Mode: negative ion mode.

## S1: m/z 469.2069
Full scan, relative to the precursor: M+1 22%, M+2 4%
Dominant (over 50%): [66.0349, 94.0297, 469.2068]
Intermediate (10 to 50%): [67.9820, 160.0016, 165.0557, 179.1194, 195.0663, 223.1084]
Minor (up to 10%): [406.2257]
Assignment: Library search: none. Formula: undetermined. Retention 339 s. Energy setting: 30.

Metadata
Mass spectrometer: Thermo Scientific Q Exactive Plus
